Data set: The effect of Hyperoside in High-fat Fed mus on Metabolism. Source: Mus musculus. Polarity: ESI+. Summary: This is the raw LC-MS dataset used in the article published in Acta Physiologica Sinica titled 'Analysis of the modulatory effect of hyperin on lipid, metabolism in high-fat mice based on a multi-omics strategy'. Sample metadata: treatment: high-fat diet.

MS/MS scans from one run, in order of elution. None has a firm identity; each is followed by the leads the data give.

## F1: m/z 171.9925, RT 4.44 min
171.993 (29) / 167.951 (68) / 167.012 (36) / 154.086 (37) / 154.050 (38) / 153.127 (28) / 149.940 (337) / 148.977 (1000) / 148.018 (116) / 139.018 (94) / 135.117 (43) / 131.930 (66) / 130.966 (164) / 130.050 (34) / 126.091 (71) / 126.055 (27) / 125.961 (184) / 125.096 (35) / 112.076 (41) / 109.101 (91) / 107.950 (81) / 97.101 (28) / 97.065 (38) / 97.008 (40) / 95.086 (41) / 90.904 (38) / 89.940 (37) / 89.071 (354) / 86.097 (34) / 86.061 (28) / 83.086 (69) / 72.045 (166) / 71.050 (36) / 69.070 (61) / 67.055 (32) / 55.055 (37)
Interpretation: No formula scored well. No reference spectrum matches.

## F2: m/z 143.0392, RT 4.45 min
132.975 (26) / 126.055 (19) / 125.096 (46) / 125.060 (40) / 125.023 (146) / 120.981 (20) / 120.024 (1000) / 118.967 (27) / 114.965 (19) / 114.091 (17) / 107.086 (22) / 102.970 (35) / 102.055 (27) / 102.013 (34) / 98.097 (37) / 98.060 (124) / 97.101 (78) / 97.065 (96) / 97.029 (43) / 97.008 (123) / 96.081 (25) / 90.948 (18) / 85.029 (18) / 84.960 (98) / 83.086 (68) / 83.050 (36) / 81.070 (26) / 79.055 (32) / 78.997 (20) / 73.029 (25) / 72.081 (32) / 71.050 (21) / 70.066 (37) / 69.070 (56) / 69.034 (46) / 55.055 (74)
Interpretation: By mass alone: 98.060 C5H8NO+, 97.065 C6H9O+. No formula scored well. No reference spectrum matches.

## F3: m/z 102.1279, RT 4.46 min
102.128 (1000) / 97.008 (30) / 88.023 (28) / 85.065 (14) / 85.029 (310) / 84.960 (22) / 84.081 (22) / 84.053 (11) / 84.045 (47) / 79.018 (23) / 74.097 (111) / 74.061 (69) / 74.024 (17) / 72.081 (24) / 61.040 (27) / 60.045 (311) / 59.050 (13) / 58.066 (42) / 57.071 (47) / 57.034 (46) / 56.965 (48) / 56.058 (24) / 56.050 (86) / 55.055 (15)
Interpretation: Likely formula C6H15N ([M+H]+, ion C6H16N+).

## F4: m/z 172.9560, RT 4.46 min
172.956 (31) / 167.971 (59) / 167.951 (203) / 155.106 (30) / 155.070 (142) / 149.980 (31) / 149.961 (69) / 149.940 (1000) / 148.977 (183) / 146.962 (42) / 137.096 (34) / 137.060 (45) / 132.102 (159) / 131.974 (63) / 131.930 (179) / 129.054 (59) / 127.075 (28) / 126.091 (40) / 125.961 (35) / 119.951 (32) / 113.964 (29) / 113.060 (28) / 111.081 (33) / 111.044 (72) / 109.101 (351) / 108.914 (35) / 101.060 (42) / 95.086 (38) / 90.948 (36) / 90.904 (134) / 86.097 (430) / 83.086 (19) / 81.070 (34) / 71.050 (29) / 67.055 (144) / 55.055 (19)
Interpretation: Likely iron adduct ion: FeC4H6N2Cl+.

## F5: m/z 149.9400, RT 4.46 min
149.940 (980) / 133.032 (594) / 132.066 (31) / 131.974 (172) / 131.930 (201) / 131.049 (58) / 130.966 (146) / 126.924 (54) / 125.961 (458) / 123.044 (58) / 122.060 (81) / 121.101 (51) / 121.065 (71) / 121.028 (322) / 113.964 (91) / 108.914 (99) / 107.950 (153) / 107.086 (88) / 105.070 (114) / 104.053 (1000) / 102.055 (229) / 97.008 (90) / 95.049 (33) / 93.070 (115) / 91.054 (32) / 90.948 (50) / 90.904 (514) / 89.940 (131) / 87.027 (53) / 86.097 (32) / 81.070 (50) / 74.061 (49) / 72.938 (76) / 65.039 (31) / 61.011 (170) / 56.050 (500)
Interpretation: Mass differences fit H2O to 131.930. No formula scored well. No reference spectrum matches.

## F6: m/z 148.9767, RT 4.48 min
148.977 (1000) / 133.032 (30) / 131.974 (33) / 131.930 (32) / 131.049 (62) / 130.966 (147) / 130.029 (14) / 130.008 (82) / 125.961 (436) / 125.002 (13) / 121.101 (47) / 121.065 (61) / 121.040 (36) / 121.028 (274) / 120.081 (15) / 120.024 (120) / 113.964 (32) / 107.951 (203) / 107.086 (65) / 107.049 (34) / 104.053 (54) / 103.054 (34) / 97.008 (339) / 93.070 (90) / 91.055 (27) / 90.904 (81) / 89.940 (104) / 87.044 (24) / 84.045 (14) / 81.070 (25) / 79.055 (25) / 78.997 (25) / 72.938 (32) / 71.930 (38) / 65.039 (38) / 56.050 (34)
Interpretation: Likely iron adduct ion: FeC2H7NO3+.

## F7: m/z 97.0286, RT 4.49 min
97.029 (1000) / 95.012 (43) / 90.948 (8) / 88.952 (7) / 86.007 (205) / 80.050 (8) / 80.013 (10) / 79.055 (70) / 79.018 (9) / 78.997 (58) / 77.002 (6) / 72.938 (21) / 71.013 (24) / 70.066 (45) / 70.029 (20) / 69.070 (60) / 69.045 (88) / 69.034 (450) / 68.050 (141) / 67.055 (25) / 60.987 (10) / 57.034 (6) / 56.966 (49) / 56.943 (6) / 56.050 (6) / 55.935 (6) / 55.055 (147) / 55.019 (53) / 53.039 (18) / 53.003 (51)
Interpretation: Likely formula C5H4O2 ([M+H]+, ion C5H5O2+).

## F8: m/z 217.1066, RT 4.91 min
217.106 (593) [C10H17O5+ precursor] / 200.127 (29) / 200.037 (38) / 199.094 (72) / 199.053 (1000) / 173.081 (887) [C8H13O4+ loss of C2H4O] / 171.149 (42) / 171.058 (53) / 160.022 (58) / 155.070 (766) [C8H11O3+ loss of C2H6O2] / 153.047 (16) / 143.999 (43) / 142.996 (111) / 132.011 (111) / 130.032 (376) / 129.102 (17) / 129.054 (220) [C6H9O3+ loss of C4H8O2] / 116.071 (34) / 113.071 (29) / 112.076 (122) / 111.044 (404) [C6H7O2+] / 101.060 (99) [C5H9O2+] / 95.049 (31) / 89.060 (185) [C4H9O2+] / 88.040 (211) / 86.060 (47) / 85.065 (33) / 84.081 (30) / 83.086 (17) / 83.049 (60) [C5H7O+] / 73.029 (32) / 72.081 (29) / 70.066 (80) / 69.070 (17) / 57.070 (32) / 55.055 (31)
Interpretation: Ion formula probably C10H17O5+.
Possible structures for C10H16O5 [M+H]+ (probability): Lactone G (AA-DEG), O=C1CCCCC(=O)OCCOCCO1: 14%; none of these: 86%

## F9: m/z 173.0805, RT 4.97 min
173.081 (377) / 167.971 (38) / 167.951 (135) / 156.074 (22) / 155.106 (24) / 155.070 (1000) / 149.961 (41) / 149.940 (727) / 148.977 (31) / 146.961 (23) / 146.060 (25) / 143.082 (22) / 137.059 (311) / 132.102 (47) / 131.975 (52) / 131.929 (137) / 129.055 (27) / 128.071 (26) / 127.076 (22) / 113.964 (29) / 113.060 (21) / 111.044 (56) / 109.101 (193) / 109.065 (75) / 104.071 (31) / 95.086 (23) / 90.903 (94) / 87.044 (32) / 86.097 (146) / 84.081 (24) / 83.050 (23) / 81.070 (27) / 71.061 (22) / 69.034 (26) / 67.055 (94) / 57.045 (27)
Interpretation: Mass differences fit H2O to 155.070, 2 H2O to 137.059. By mass alone: 155.070 C8H11O3+, 111.044 C6H7O2+, 109.065 C7H9O+. No formula scored well. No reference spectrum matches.

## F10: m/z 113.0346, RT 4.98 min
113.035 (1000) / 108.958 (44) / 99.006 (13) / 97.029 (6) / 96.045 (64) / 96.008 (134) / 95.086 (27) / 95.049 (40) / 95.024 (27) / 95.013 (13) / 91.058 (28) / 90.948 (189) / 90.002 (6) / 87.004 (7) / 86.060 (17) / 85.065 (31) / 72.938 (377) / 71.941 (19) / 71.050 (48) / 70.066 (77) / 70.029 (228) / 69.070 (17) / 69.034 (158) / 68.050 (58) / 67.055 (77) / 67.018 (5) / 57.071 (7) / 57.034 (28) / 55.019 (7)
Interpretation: Likely formula C4H4N2O2 ([M+H]+, ion C4H5N2O2+).

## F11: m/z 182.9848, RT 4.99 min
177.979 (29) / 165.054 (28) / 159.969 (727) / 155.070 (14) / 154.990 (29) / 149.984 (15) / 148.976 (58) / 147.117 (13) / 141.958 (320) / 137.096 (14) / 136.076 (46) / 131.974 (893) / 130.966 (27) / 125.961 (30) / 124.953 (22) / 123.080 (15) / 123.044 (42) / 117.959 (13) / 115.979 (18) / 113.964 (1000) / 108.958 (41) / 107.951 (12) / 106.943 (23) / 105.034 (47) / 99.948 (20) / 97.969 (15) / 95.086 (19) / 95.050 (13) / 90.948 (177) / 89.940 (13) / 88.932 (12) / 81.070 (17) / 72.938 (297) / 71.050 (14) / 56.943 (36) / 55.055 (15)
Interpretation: Likely inorganic or metal-containing ion.

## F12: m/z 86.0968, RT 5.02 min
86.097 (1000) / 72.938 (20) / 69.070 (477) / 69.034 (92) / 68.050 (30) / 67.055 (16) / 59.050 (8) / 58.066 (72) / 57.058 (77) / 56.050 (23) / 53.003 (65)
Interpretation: Mass differences fit NH3 to 69.070, C2H4 to 58.066. No formula scored well. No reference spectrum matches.

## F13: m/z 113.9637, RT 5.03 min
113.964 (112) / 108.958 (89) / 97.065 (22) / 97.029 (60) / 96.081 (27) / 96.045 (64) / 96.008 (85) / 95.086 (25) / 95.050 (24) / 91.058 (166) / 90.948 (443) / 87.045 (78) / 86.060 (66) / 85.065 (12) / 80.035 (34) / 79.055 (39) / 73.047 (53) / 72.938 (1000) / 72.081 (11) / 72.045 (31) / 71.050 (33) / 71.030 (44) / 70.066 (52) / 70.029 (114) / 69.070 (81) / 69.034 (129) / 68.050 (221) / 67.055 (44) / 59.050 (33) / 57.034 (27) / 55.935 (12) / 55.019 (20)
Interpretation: Likely iron adduct ion: FeC2H4NO+.

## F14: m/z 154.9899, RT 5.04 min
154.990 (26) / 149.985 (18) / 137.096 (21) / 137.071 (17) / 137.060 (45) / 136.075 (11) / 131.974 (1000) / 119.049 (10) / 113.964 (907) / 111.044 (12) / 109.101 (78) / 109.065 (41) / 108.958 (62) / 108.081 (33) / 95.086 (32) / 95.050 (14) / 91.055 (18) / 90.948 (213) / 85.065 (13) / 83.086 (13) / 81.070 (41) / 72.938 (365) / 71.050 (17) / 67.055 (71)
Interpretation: Likely inorganic or metal-containing ion.

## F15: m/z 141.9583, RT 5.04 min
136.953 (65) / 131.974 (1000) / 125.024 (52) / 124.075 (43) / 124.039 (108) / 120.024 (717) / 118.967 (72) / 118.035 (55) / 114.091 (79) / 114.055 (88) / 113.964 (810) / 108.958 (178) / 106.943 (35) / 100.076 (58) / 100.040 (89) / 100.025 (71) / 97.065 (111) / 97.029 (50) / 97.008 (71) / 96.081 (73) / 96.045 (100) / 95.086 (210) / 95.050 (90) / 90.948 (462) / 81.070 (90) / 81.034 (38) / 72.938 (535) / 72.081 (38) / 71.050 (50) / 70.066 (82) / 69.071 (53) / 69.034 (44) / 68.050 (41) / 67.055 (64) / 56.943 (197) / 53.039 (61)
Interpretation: Likely inorganic or metal-containing ion.

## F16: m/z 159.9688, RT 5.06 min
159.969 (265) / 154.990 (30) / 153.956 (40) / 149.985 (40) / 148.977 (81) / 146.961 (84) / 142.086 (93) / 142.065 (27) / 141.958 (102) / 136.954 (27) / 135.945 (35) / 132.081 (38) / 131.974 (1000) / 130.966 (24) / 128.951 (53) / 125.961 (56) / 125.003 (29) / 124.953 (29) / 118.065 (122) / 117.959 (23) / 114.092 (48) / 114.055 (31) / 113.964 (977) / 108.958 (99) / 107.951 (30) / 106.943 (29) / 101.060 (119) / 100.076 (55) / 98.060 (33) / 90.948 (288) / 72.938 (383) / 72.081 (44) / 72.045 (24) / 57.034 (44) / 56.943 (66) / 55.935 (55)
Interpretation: Likely inorganic or metal-containing ion.
